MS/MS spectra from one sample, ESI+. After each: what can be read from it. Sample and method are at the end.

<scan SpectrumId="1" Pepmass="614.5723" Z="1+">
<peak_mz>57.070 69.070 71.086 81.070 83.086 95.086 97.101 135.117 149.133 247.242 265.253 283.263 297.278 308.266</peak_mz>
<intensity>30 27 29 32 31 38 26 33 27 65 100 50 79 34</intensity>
<label>"C4H9+" "C5H9+" "C5H11+" "C6H9+" "C6H11+" "C7H11+" "C7H13+" "C10H15+" "C11H17+" "C18H31+" "C18H33O+" "C18H35O2+" "C19H37O2+" ""</label>
</scan>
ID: [M+NH4]+ of C37H72O5; a weak lead is (18-methoxy-18-oxooctadecan-7-yl) 12-hydroxyoctadecanoate, CCCCCCC(O)CCCCCCCCCCC(=O)OC(CCCCCC)CCCCCCCCCCC(=O)OC or something close to it. Likely class: Fatty Acyls. Retention 7.4 min.
Chance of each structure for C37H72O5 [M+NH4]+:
- (18-methoxy-18-oxooctadecan-7-yl) 12-hydroxyoctadecanoate, CCCCCCC(O)CCCCCCCCCCC(=O)OC(CCCCCC)CCCCCCCCCCC(=O)OC 0.20
- something else 0.80

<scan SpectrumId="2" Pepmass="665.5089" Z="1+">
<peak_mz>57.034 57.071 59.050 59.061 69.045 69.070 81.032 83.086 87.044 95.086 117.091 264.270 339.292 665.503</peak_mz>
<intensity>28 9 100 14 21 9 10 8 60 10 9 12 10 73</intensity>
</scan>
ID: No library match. Tentative formulas, best first: C38H69N2O7+, score 0.28. Low-mass fragments fit 95.086 C7H11+, 87.044 C4H7O2+, 83.086 C6H11+, 69.070 C5H9+, 69.045 C3H5N2+, 59.061 C2H7N2+, 59.050 C3H7O+, 57.071 C4H9+, 57.034 C3H5O+. Retention 7.4 min.

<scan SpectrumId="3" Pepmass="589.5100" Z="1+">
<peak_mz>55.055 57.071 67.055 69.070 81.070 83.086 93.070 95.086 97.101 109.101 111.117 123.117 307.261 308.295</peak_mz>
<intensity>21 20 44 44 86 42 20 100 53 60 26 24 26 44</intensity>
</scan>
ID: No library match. Tentative formulas, best first: C40H65N2O+, score 0.65. If right, neutral C40H64N2O, [M+H]+. If C40H65N2O+: fragments: 308.295 C20H38NO+, 123.117 C9H15+, 111.117 C8H15+, 109.101 C8H13+, 97.101 C7H13+, 95.086 C7H11+, 93.070 C7H9+, 83.086 C6H11+, 81.070 C6H9+, 69.070 C5H9+, 67.055 C5H7+, 57.071 C4H9+, 55.055 C4H7+. Retention 7.4 min.

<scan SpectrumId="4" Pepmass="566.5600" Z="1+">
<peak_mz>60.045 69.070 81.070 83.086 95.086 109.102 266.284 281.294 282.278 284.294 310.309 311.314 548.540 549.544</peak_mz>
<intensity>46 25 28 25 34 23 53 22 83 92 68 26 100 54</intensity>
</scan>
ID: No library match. No formula scored well. Low-mass fragments fit 109.102 C8H13+, 95.086 C7H11+, 83.086 C6H11+, 81.070 C6H9+, 69.070 C5H9+, 60.045 C2H6NO+. Retention 7.4 min.

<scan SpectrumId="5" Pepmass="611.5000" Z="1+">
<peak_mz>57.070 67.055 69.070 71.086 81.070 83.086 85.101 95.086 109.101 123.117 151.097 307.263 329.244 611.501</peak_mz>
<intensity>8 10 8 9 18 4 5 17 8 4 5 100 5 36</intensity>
<label>"C4H9+" "C5H7+" "C5H9+" "C5H11+" "C6H9+" "C6H11+" "C6H13+" "C7H11+" "C8H13+" "C9H15+" "C6H15O4+" "C20H35O2+" "C17H33N2O4+" "precursor"</label>
</scan>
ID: Best ion formula, uncertain: C35H67N2O6+. Retention 7.5 min.

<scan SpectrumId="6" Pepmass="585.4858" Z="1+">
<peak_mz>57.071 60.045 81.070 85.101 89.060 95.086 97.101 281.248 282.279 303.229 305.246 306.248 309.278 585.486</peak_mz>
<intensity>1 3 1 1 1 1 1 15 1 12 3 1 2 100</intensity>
<label>"C4H9+" "" "C6H9+" "C6H13+" "" "C7H11+" "C7H13+" "C18H33O2+" "" "C18H32NaO2+" "" "" "" "precursor"</label>
</scan>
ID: Best ion formula, uncertain: C36H66NaO4+. Retention 7.5 min.

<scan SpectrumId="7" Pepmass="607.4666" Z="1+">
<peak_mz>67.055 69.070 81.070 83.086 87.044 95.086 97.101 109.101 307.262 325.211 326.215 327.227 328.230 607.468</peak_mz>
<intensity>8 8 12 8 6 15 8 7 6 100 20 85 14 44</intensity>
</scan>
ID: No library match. No formula scored well. Low-mass fragments fit 109.101 C8H13+, 97.101 C7H13+, 95.086 C7H11+, 87.044 C4H7O2+, 83.086 C6H11+, 81.070 C6H9+, 69.070 C5H9+, 67.055 C5H7+. Retention 7.5 min.

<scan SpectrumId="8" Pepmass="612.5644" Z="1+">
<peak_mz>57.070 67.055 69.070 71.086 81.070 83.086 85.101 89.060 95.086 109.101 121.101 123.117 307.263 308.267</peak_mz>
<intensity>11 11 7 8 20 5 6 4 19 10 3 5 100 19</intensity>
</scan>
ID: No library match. No formula scored well. Low-mass fragments fit 109.101 C8H13+, 95.086 C7H11+, 85.101 C6H13+, 81.070 C6H9+, 71.086 C5H11+, 69.070 C5H9+, 67.055 C5H7+, 57.070 C4H9+. Retention 7.5 min.

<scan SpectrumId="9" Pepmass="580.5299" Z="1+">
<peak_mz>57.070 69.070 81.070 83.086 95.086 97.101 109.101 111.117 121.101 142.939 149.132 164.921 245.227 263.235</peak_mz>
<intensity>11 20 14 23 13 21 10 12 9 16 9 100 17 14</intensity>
<label>"C4H9+" "C5H9+" "C6H9+" "C6H11+" "C7H11+" "C7H13+" "C8H13+" "C8H15+" "C9H13+" "" "C11H17+" "" "C18H29+" ""</label>
</scan>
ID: The ion is C36H70NO4+. This ion alone may not settle the call. Retention 7.5 min.

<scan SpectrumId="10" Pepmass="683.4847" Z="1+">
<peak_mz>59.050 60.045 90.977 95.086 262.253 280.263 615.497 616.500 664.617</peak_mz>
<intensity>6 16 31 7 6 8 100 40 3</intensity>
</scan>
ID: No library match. No formula scored well. Low-mass fragments fit 95.086 C7H11+, 60.045 C2H6NO+, 59.050 C3H7O+. Retention 7.5 min.

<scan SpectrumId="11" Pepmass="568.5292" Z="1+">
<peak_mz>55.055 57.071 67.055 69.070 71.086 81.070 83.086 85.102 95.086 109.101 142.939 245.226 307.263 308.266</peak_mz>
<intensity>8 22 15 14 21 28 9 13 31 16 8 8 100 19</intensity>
<label>"C4H7+" "C4H9+" "C5H7+" "C5H9+" "C5H11+" "C6H9+" "C6H11+" "C6H13+" "C7H11+" "C8H13+" "" "C18H29+" "C20H35O2+" ""</label>
</scan>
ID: Best ion formula, uncertain: C35H70NO4+. Retention 7.5 min.

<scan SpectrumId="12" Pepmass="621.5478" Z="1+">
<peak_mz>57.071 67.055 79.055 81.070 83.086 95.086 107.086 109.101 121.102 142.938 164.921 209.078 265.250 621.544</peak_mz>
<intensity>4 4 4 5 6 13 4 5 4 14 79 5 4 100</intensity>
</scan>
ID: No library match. No formula scored well. Low-mass fragments fit 109.101 C8H13+, 107.086 C8H11+, 95.086 C7H11+, 83.086 C6H11+, 81.070 C6H9+, 79.055 C6H7+, 67.055 C5H7+, 57.071 C4H9+. Retention 7.6 min.

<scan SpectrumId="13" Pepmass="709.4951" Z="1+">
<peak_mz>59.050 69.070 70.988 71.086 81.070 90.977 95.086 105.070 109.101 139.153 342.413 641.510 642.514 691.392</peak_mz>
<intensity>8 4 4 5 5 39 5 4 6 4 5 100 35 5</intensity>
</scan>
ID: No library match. No formula scored well. Low-mass fragments fit 109.101 C8H13+, 95.086 C7H11+, 59.050 C3H7O+. Retention 7.6 min.

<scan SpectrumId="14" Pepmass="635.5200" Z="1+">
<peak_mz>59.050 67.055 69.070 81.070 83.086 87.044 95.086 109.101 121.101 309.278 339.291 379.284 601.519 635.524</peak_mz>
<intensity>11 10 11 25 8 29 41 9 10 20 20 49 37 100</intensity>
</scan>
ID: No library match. No formula scored well. Low-mass fragments fit 121.101 C9H13+, 109.101 C8H13+, 95.086 C7H11+, 87.044 C4H7O2+, 83.086 C6H11+, 81.070 C6H9+, 69.070 C5H9+, 67.055 C5H7+, 59.050 C3H7O+. Retention 7.6 min.

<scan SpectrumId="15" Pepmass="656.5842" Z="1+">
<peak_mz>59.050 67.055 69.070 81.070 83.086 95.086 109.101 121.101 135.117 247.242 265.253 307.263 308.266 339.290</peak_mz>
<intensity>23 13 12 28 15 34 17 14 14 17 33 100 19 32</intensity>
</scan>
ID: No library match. Tentative formulas, best first: C39H78NO6+, score 0.83. If right, neutral C39H74O6, [M+NH4]+. If C39H78NO6+: fragments: 339.290 C21H39O3+, 307.263 C20H35O2+, 265.253 C18H33O+, 247.242 C18H31+, 135.117 C10H15+, 121.101 C9H13+, 109.101 C8H13+, 95.086 C7H11+, 83.086 C6H11+, 81.070 C6H9+, 69.070 C5H9+, 67.055 C5H7+, 59.050 C3H7O+. Retention 7.6 min.

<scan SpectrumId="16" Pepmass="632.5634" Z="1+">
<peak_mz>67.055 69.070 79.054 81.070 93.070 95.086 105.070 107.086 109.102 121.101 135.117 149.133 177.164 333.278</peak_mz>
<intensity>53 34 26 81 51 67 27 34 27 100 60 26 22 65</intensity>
<label>"C5H7+" "C5H9+" "C6H7+" "C6H9+" "C7H9+" "C7H11+" "C8H9+" "C8H11+" "C8H13+" "C9H13+" "C10H15+" "C11H17+" "C13H21+" "C22H37O2+"</label>
</scan>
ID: Likely formula C40H70O4 ([M+NH4]+, ion C40H74NO4+). Retention 7.6 min.
Chance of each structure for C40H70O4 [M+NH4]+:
- 3-octadeca-9,12-dienoyloxybutyl octadeca-9,12-dienoate, CCCCCC=CCC=CCCCCCCCC(=O)OCCC(C)OC(=O)CCCCCCCC=CCC=CCCCCC 0.04
- CCCCCC=CCC=CCCCCCCCC(=O)OCC(CC)OC(=O)CCCCCCCC=CCC=CCCCCC 0.04
- CCCCCC=CCC=CCCCCCCCC(=O)OC(C)C(C)OC(=O)CCCCCCCC=CCC=CCCCCC 0.03
- something else 0.89

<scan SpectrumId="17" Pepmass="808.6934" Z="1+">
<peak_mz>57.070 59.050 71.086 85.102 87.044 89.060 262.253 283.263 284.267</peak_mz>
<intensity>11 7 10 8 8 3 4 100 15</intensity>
<label>"C4H9+" "C3H7O+" "C5H11+" "C6H13+" "C4H7O2+" "" "" "C18H35O2+" ""</label>
</scan>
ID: Best ion formula, uncertain: C45H94NO10+. Retention 7.6 min.
Chance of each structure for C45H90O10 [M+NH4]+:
- CCCCCCCCCCCCCCCC(=O)OCCOCCOCCOCCOCCOCCOCCOCCOCCCCCCCCCCCCC 0.48
- something else 0.52

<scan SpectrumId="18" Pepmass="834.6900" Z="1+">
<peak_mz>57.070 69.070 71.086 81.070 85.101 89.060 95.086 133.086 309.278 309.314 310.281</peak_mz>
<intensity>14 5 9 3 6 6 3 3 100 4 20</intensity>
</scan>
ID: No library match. No formula scored well. Low-mass fragments fit 89.060 C4H9O2+, 85.101 C6H13+, 71.086 C5H11+, 69.070 C5H9+, 57.070 C4H9+. Retention 7.6 min.

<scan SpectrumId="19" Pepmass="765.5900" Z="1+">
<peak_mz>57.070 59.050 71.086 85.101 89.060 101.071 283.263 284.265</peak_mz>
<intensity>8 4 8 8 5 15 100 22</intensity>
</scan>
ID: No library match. No formula scored well. Low-mass fragments fit 101.071 C4H9N2O+, 85.101 C6H13+, 71.086 C5H11+, 57.070 C4H9+. Retention 7.6 min.

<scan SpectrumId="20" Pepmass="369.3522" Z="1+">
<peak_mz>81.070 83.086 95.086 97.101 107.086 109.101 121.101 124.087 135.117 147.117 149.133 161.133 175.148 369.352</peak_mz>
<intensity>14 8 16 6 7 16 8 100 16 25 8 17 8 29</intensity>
<label>"C6H9+" "C6H11+" "C7H11+" "C7H13+" "C8H11+" "C8H13+" "C9H13+" "" "C10H15+" "C11H15+" "C11H17+" "C12H17+" "C13H19+" "precursor"</label>
</scan>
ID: The ion is C27H45+. Likely class: Steroids and steroid derivatives. Retention 7.7 min.

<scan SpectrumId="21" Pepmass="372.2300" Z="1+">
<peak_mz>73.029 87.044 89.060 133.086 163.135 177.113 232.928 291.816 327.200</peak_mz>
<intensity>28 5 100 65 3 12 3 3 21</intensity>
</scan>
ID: [M+H]+ of C16H34O9; best candidate, uncertain: Octaethylene glycol, OCCOCCOCCOCCOCCOCCOCCOCCO. What was isolated is the M+1 isotope of that ion. Retention 7.9 min.

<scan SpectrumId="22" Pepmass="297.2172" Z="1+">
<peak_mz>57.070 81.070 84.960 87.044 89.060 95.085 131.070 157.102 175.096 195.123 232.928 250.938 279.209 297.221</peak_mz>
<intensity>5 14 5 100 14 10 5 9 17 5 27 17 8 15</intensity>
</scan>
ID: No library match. No formula scored well. Low-mass fragments fit 95.085 C7H11+, 89.060 C4H9O2+, 87.044 C4H7O2+, 81.070 C6H9+. Retention 8.2 min.

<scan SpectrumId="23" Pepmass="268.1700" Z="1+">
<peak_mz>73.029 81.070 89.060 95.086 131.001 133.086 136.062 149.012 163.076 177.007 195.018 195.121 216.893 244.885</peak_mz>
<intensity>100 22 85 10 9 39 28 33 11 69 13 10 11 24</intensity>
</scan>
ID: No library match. No formula scored well. Low-mass fragments fit 95.086 C7H11+, 89.060 C4H9O2+, 81.070 C6H9+. Often a marker: 89.060 (polyethylene glycol unit); isomers are possible. Retention 8.9 min.

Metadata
Organism: Homo sapiens
Acquired on: Q Exactive
Study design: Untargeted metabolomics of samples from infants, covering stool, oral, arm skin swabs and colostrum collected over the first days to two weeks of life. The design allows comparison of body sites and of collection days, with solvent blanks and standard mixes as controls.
Extract: ethanol-water (9:1)
Method: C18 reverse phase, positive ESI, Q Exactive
Material: feces
Time: day 7
Keywords: SEED, untargeted metabolomics, fecal
MassIVE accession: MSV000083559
